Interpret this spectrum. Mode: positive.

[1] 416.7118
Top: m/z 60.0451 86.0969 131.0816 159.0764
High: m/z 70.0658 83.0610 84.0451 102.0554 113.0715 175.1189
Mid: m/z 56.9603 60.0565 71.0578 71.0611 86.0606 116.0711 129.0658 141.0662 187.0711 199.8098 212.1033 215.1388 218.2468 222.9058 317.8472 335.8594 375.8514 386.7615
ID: By mass alone: 159.0764 C6H11N2O3+, 141.0662 C6H9N2O2+, 131.0816 C5H11N2O2+, 129.0658 C5H9N2O2+, 116.0711 C5H10NO2+, 113.0715 C5H9N2O+, 102.0554 C4H8NO2+, 86.0969 C5H12N+, 86.0606 C4H8NO+, 84.0451 C4H6NO+, 83.0610 C4H7N2+, 71.0611 C3H7N2+, 70.0658 C4H8N+, 60.0451 C2H6NO+. Commonly read as 86.0969 (leucine or isoleucine immonium), 84.0451 (glutamate or glutamine fragment), 70.0658 (proline immonium), though other structures fit. Elutes at 0.9 min.

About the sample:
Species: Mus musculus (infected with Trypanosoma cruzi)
Mass spectrometer: Q Exactive
Extract: methanol (100%)
Treatment: benznidazole
Method: polar C18, positive mode, Q Exactive
Health: acute Chagas disease
Latitude and longitude as deposited: 35.19 N, 97.44 W
Material: blood plasma
Title: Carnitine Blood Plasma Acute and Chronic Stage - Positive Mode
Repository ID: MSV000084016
